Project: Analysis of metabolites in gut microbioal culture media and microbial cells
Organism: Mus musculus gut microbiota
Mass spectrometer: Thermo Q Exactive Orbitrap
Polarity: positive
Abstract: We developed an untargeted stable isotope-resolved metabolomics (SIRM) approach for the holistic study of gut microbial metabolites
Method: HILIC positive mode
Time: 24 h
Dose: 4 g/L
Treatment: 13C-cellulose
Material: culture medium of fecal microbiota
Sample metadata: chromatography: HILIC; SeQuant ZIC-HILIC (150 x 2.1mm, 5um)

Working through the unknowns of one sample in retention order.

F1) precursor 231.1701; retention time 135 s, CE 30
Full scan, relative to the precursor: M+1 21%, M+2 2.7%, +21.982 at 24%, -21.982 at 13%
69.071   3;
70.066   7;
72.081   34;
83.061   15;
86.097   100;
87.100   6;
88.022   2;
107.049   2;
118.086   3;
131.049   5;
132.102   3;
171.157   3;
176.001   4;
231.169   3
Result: [M+H]+ of C11H22N2O3; a weak lead is ValylIsoleucine, CCC(C)C(NC(=O)C(N)C(C)C)C(=O)O or something close to it. Likely class: Carboxylic acids and derivatives.
Peaks: m/z 70.066 C4H8N+; m/z 72.081 C4H10N+; m/z 83.061 C4H7N2+; m/z 86.097 C5H12N+; m/z 231.169 C11H23N2O3+ precursor

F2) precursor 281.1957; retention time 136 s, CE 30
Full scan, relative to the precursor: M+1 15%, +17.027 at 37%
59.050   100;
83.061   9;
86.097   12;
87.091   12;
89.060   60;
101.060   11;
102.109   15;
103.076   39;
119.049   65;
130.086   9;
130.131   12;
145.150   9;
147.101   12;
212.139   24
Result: By mass alone: 89.060 C4H9O2+, 86.097 C5H12N+, 83.061 C4H7N2+, 59.050 C3H7O+. Commonly read as 89.060 (polyethylene glycol unit), though other structures fit.

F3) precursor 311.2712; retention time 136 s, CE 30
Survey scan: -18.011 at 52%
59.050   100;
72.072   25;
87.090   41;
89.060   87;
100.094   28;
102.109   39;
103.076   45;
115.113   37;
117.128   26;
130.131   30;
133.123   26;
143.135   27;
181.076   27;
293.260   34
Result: Precursor loses H2O to 293.260. By mass alone: 133.123 C7H17O2+, 117.128 C7H17O+, 115.113 C7H15O+, 89.060 C4H9O2+, 59.050 C3H7O+. Commonly read as 89.060 (polyethylene glycol unit), though other structures fit.

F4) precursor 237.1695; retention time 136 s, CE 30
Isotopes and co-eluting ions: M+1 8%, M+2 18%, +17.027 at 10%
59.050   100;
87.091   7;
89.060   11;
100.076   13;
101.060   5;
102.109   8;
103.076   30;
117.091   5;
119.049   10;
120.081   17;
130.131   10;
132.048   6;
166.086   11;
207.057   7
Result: By mass alone: 120.081 C8H10N+, 89.060 C4H9O2+, 59.050 C3H7O+. Commonly read as 120.081 (phenylalanine immonium), though other structures fit.

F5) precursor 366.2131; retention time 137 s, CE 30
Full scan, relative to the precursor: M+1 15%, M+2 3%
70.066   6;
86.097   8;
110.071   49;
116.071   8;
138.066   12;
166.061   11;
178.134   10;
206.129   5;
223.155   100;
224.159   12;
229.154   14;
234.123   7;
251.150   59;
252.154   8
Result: [M+H]+ of C17H27N5O4; a weak lead is CC(C)CC(NC(=O)C(N)Cc1cnc[nH]1)C(=O)N1CCCC1C(=O)O or something close to it. Likely class: Carboxylic acids and derivatives.
Ranked candidates for C17H27N5O4 [M+H]+: CC(C)CC(NC(=O)C(N)Cc1cnc[nH]1)C(=O)N1CCCC1C(=O)O 26%; CCC(C)C(NC(=O)C(N)Cc1cnc[nH]1)C(=O)N1CCCC1C(=O)O 16%; none of these 58%
Peaks: m/z 70.066 C4H8N+; m/z 86.097 C5H12N+; m/z 110.071 C5H8N3+; m/z 116.071 C5H10NO2+; m/z 138.066 C6H8N3O+; m/z 166.061 C7H8N3O2+; m/z 178.134 C10H16N3+; m/z 206.129 C11H16N3O+; m/z 223.155 C11H19N4O+; m/z 229.154 C11H21N2O3+; m/z 234.123 C12H16N3O2+; m/z 251.150 C12H19N4O2+

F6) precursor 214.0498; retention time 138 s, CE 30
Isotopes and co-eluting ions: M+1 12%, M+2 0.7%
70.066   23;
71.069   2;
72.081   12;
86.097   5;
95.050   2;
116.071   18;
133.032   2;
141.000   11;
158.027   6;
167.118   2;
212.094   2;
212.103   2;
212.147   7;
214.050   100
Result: By mass alone: 116.071 C5H10NO2+, 95.050 C6H7O+, 72.081 C4H10N+, 70.066 C4H8N+. Commonly read as 70.066 (proline immonium), though other structures fit.

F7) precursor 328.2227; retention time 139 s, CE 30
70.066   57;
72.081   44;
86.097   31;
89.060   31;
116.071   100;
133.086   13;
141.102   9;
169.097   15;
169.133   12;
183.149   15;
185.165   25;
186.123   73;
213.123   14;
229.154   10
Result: [M+H]+ of C16H29N3O4; a weak lead is Leu-Val-Pro, CC(C)CC(N)C(=O)NC(C(=O)N1CCCC1C(=O)O)C(C)C or something close to it. Likely class: Carboxylic acids and derivatives. The spectrum may be mixed.
Peaks: m/z 70.066 C4H8N+; m/z 72.081 C4H10N+; m/z 86.097 C5H12N+; m/z 116.071 C5H10NO2+; m/z 141.102 C7H13N2O+; m/z 169.097 C8H13N2O2+; m/z 169.133 C9H17N2O+; m/z 183.149 C10H19N2O+; m/z 185.165 C10H21N2O+; m/z 186.123 C8H16N3O2+; m/z 213.123 C10H17N2O3+; m/z 229.154 C11H21N2O3+ loss of C5H9NO

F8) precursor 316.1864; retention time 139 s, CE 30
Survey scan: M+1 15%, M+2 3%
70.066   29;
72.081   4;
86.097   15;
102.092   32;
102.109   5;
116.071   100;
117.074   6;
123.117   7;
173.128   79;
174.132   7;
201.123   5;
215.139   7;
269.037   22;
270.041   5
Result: Likely formula C14H25N3O5 ([M+H]+, ion C14H26N3O5+). Likely class: Carboxylic acids and derivatives.
Ranked candidates for C14H25N3O5 [M+H]+: Ser-Ile-Pro, CCC(C)C(NC(=O)C(N)CO)C(=O)N1CCCC1C(=O)O 22%; Ser-Leu-Pro, CC(C)CC(NC(=O)C(N)CO)C(=O)N1CCCC1C(=O)O 17%; none of these 61%
Peaks: m/z 70.066 C4H8N+; m/z 72.081 C4H10N+; m/z 86.097 C5H12N+; m/z 102.092 C5H12NO+; m/z 116.071 C5H10NO2+; m/z 123.117 C9H15+; m/z 173.128 C8H17N2O2+; m/z 201.123 C9H17N2O3+; m/z 215.139 C10H19N2O3+

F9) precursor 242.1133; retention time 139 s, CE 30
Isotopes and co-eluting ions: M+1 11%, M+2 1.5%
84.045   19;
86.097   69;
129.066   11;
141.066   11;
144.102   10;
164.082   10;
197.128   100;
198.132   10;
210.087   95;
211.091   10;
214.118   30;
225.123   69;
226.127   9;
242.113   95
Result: Likely formula C10H15N3O4 ([M+H]+, ion C10H16N3O4+). This scan alone may not settle the call.
Peaks: m/z 84.045 C4H6NO+; m/z 86.097 C5H12N+; m/z 129.066 C5H9N2O2+; m/z 141.066 C6H9N2O2+; m/z 144.102 C7H14NO2+ loss of C3H2N2O2; m/z 164.082 C8H10N3O+ loss of C2H6O3; m/z 210.087 C9H12N3O3+ loss of CH4O; m/z 214.118 C9H16N3O3+ loss of CO; m/z 242.113 C10H16N3O4+ precursor

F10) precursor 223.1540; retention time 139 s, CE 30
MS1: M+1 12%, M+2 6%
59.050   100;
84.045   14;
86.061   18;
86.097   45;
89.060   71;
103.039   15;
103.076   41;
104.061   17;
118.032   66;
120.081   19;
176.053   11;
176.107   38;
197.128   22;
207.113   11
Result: By mass alone: 120.081 C8H10N+, 89.060 C4H9O2+, 86.097 C5H12N+, 86.061 C4H8NO+, 84.045 C4H6NO+, 59.050 C3H7O+. Commonly read as 120.081 (phenylalanine immonium), 89.060 (polyethylene glycol unit), 86.097 (leucine or isoleucine immonium), though other structures fit.

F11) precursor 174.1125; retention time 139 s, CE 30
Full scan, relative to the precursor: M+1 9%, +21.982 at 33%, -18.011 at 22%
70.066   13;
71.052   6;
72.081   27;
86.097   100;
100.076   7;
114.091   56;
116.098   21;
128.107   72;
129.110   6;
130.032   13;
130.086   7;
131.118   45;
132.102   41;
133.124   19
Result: Likely formula C8H15NO3 ([M+H]+, ion C8H16NO3+). Likely class: Carboxylic acids and derivatives.
Ranked candidates for C8H15NO3 [M+H]+: N-acetyl-l-leucine, CC(=O)NC(CC(C)C)C(=O)O 25%; N-Acetyl-allo-isoleucine, CCC(C)C(NC(C)=O)C(=O)O 6%; none of these 69%
Peaks: m/z 70.066 C4H8N+; m/z 72.081 C4H10N+; m/z 86.097 C5H12N+ loss of C3H4O3; m/z 100.076 C5H10NO+ loss of C3H6O2; m/z 114.091 C6H12NO+ loss of C2H4O2; m/z 128.107 C7H14NO+ loss of CH2O2; m/z 130.086 C6H12NO2+ loss of C2H4O; m/z 132.102 C6H14NO2+ loss of C2H2O

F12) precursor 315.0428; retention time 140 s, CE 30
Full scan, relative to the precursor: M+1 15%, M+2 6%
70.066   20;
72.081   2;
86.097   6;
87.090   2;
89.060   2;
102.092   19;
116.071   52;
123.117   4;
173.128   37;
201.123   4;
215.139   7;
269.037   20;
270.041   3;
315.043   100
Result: Precursor loses CH2O2 to 269.037. By mass alone: 86.097 C5H12N+, 70.066 C4H8N+. Commonly read as 70.066 (proline immonium), though other structures fit.

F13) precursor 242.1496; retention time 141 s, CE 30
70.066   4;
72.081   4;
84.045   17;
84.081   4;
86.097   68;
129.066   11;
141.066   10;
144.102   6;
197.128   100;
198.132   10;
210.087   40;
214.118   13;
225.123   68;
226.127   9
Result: [M+H]+ of C11H19N3O3; a weak lead is CC(C)CC1NC(=O)C(CCC(N)=O)NC1=O or something close to it. Likely class: Carboxylic acids and derivatives. The spectrum may be mixed.
Ranked candidates for C11H19N3O3 [M+H]+: CC(C)CC1NC(=O)C(CCC(N)=O)NC1=O 60%; 3-(5-butan-2-yl-3,6-dioxopiperazin-2-yl)propanamide, CCC(C)C1NC(=O)C(CCC(N)=O)NC1=O (in silico) 3%; none of these 37%
Peaks: m/z 70.066 C4H8N+; m/z 72.081 C4H10N+; m/z 84.045 C4H6NO+; m/z 86.097 C5H12N+; m/z 129.066 C5H9N2O2+; m/z 141.066 C6H9N2O2+; m/z 144.102 C7H14NO2+ loss of C4H6N2O; m/z 197.128 C10H17N2O2+ loss of CH3NO; m/z 214.118 C9H16N3O3+ loss of C2H4; m/z 225.123 C11H17N2O3+ loss of NH3

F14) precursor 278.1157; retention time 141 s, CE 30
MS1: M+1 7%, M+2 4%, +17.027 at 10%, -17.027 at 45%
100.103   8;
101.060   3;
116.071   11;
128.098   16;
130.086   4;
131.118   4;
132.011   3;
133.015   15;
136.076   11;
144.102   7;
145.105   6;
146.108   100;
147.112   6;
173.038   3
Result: Tentative formulas, best first: C11H21NO5P+ 0.65; C18H16NO2+ 0.34. Top candidate: [M+H]+ of C11H20NO5P. If C11H21NO5P+: peaks explained: 144.102 C7H14NO2+, 136.076 C8H10NO+, 130.086 C6H12NO2+, 116.071 C5H10NO2+.

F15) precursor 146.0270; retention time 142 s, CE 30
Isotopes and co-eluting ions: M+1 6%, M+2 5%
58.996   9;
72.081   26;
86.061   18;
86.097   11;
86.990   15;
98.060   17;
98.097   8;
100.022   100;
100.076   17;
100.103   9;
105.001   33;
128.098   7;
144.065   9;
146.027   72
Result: Tentative composition C5H8NO2S+. This scan alone may not settle the call.
Peaks: m/z 58.996 C2H3S+ loss of C3H5NO2; m/z 86.061 C4H8NO+ loss of COS; m/z 86.990 C3H3OS+ loss of C2H5NO; m/z 98.060 C5H8NO+ loss of OS; m/z 100.022 C4H6NS+ loss of CH2O2; m/z 105.001 C3H5O2S+ loss of C2H3N; m/z 146.027 C5H8NO2S+ precursor

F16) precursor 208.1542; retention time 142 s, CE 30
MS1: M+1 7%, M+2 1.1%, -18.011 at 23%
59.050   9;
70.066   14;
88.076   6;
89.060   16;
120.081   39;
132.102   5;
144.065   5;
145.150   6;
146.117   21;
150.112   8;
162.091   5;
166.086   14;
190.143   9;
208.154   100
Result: Likely formula C9H21NO4 ([M+H]+, ion C9H22NO4+).
Peaks: m/z 59.050 C3H7O+; m/z 70.066 C4H8N+; m/z 88.076 C4H10NO+; m/z 89.060 C4H9O2+; m/z 120.081 C8H10N+ loss of CH12O4; m/z 132.102 C6H14NO2+ loss of C3H8O2; m/z 146.117 C7H16NO2+ loss of C2H6O2; m/z 150.112 C6H16NO3+ loss of C3H6O; m/z 190.143 C9H20NO3+ loss of H2O; m/z 208.154 C9H22NO4+ precursor

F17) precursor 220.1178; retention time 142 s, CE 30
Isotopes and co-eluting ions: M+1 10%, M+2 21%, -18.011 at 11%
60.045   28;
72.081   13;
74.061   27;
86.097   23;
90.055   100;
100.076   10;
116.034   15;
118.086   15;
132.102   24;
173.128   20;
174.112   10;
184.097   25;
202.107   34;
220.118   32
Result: [M+H]+ of C9H17NO5, probably pantothenic acid, CC(C)(CO)C(O)C(=O)NCCC(=O)O.
Ranked candidates for C9H17NO5 [M+H]+: pantothenic acid, CC(C)(CO)C(O)C(=O)NCCC(=O)O 77%; CC(C)(CO)C(O)C(=O)OCCC(N)=O 7%; 3-[(2,4-dihydroxy-4-methylpentanoyl)amino]propanoic acid, CC(C)(O)CC(O)C(=O)NCCC(=O)O 4%; none of these 12%
Peaks: m/z 60.045 C2H6NO+; m/z 72.081 C4H10N+; m/z 74.061 C3H8NO+; m/z 86.097 C5H12N+; m/z 90.055 C3H8NO2+; m/z 100.076 C5H10NO+; m/z 116.034 C4H6NO3+ (piece *C(=O)NCCC(=O)O); m/z 118.086 C5H12NO2+; m/z 132.102 C6H14NO2+ loss of C3H4O3; m/z 174.112 C8H16NO3+ loss of CH2O2; m/z 184.097 C9H14NO3+ loss of 2 H2O; m/z 202.107 C9H16NO4+ loss of H2O; m/z 220.118 C9H18NO5+ precursor

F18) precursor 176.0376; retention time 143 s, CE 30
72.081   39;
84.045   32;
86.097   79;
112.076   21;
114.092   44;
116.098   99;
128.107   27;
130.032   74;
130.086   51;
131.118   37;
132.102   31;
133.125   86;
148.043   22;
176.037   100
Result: Tentative composition C6H10NO3S+. The call may need more than this one scan. Much of the strong signal is not assigned to this ion. The spectrum may be mixed.

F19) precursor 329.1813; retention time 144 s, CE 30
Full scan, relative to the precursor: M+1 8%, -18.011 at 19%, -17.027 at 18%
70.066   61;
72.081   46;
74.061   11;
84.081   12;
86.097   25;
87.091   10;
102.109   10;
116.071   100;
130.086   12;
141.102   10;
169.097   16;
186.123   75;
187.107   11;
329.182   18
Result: [M+H]+ of C14H24N4O5; a weak lead is Asn-Val-Pro, CC(C)C(NC(=O)C(N)CC(N)=O)C(=O)N1CCCC1C(=O)O or something close to it. Likely class: Carboxylic acids and derivatives.
Ranked candidates for C14H24N4O5 [M+H]+: Asn-Val-Pro, CC(C)C(NC(=O)C(N)CC(N)=O)C(=O)N1CCCC1C(=O)O 38%; none of these 62%
Peaks: m/z 70.066 C4H8N+; m/z 72.081 C4H10N+; m/z 74.061 C3H8NO+; m/z 84.081 C5H10N+; m/z 86.097 C5H12N+; m/z 116.071 C5H10NO2+; m/z 130.086 C6H12NO2+; m/z 141.102 C7H13N2O+; m/z 169.097 C8H13N2O2+; m/z 186.123 C8H16N3O2+; m/z 187.107 C8H15N2O3+; m/z 329.182 C14H25N4O5+ precursor

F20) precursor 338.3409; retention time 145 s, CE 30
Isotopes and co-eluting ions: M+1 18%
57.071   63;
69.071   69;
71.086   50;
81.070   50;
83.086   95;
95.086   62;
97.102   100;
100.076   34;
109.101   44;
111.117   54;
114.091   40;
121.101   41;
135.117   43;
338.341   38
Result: Likely formula C22H43NO ([M+H]+, ion C22H44NO+). Likely class: Fatty Acyls.
Peaks: m/z 57.071 C4H9+; m/z 69.071 C5H9+; m/z 71.086 C5H11+; m/z 81.070 C6H9+; m/z 83.086 C6H11+; m/z 95.086 C7H11+; m/z 97.102 C7H13+; m/z 100.076 C5H10NO+; m/z 109.101 C8H13+; m/z 111.117 C8H15+; m/z 114.091 C6H12NO+; m/z 121.101 C9H13+; m/z 135.117 C10H15+; m/z 338.341 C22H44NO+ precursor

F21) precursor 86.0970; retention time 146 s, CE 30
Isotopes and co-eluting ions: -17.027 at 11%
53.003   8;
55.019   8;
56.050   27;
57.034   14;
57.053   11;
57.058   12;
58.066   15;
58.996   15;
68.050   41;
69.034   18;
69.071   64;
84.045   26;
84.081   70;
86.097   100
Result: Likely formula C5H11N ([M+H]+, ion C5H12N+).

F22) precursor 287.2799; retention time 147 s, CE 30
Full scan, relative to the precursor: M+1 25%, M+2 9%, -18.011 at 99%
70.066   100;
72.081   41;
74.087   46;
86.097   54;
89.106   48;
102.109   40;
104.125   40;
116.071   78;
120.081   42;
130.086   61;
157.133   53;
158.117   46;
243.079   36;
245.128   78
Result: By mass alone: 86.097 C5H12N+, 72.081 C4H10N+, 70.066 C4H8N+. Commonly read as 86.097 (leucine or isoleucine immonium), 70.066 (proline immonium), though other structures fit.

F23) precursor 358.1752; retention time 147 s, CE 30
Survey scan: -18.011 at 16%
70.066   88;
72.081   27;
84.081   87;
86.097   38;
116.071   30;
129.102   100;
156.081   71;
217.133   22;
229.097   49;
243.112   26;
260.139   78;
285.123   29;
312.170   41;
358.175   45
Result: Precursor loses CH2O2 to 312.170. Tentative formulas, best first: C19H24N3O4+ 0.89. Top candidate: [M+H]+ of C19H23N3O4. If C19H24N3O4+: main product ions: 312.170 C18H22N3O2+, 285.123 C16H17N2O3+, 260.139 C14H18N3O2+, 243.112 C14H15N2O2+, 229.097 C13H13N2O2+, 217.133 C13H17N2O+, 156.081 C11H10N+, 129.102 C6H13N2O+, 116.071 C5H10NO2+, 86.097 C5H12N+, 84.081 C5H10N+, 72.081 C4H10N+, 70.066 C4H8N+.

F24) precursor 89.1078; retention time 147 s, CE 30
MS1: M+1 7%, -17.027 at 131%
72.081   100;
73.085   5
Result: Likely formula C4H12N2 ([M+H]+, ion C4H13N2+).
Ranked candidates for C4H12N2 [M+H]+: Putrescine, NCCCCN 45%; none of these 55%
Peaks: m/z 72.081 C4H10N+ loss of NH3

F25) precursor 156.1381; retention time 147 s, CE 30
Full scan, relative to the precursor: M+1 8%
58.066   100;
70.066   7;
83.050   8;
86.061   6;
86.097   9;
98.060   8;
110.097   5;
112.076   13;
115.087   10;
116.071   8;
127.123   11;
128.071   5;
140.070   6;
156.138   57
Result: Likely formula C9H17NO ([M+H]+, ion C9H18NO+).
Ranked candidates for C9H17NO [M+H]+: Triacetonamine, CC1(C)CC(=O)CC(C)(C)N1 11%; none of these 89%
Peaks: m/z 58.066 C3H8N+ loss of C6H10O; m/z 70.066 C4H8N+ loss of C5H10O; m/z 83.050 C5H7O+ loss of C4H11N; m/z 86.061 C4H8NO+ loss of C5H10; m/z 86.097 C5H12N+ loss of C4H6O; m/z 98.060 C5H8NO+ loss of C4H10; m/z 110.097 C7H12N+ loss of C2H6O; m/z 112.076 C6H10NO+ loss of C3H8; m/z 156.138 C9H18NO+ precursor

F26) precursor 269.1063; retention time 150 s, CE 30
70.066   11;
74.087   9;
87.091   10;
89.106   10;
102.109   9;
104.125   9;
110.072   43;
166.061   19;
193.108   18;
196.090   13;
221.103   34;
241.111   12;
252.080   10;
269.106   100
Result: Tentative composition C11H17N4O2S+. The call may need more than this one scan.
Ranked candidates for C11H16N4O2S [M+H]+: CSCCC1NC(=O)C(Cc2cnc[nH]2)NC1=O (in silico) 12%; none of these 88%
Peaks: m/z 70.066 C4H8N+; m/z 110.072 C5H8N3+; m/z 166.061 C7H8N3O2+; m/z 193.108 C9H13N4O+ loss of C2H4OS; m/z 196.090 C9H14N3S+ loss of C2H3NO2; m/z 221.103 C10H13N4O2+ loss of CH4S; m/z 241.111 C10H17N4OS+ loss of CO; m/z 252.080 C11H14N3O2S+ loss of NH3; m/z 269.106 C11H17N4O2S+ precursor

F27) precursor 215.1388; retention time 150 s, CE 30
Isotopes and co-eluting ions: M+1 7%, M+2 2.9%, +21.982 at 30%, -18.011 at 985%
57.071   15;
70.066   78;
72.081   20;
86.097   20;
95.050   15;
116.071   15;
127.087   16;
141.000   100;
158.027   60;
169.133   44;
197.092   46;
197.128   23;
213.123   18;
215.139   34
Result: Likely formula C10H18N2O3 ([M+H]+, ion C10H19N2O3+).
Peaks: m/z 57.071 C4H9+; m/z 70.066 C4H8N+; m/z 72.081 C4H10N+; m/z 86.097 C5H12N+; m/z 95.050 C6H7O+; m/z 116.071 C5H10NO2+ loss of C5H9NO; m/z 127.087 C6H11N2O+ loss of C4H8O2; m/z 169.133 C9H17N2O+ loss of CH2O2; m/z 197.128 C10H17N2O2+ loss of H2O; m/z 215.139 C10H19N2O3+ precursor

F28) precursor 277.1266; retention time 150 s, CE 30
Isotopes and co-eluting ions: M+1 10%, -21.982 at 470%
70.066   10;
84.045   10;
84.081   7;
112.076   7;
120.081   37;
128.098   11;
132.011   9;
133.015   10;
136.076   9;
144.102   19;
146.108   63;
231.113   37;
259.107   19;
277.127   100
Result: Likely formula C11H18N4O3 ([M+Na]+, ion C11H18N4NaO3+). This ion alone may not settle the call.
Peaks: m/z 70.066 C4H8N+; m/z 84.045 C4H6NO+; m/z 84.081 C5H10N+; m/z 112.076 C6H10NO+; m/z 120.081 C8H10N+; m/z 136.076 C8H10NO+; m/z 144.102 C7H14NO2+; m/z 277.127 C11H18N4NaO3+ precursor

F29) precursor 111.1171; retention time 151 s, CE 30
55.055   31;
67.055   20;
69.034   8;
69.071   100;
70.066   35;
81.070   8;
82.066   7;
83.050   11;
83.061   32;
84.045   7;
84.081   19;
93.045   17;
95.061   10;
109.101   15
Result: Precursor loses C3H6 to 69.071, C4H8 to 55.055. By mass alone: 109.101 C8H13+, 81.070 C6H9+, 69.071 C5H9+, 67.055 C5H7+, 55.055 C4H7+. The spectrum may be mixed.
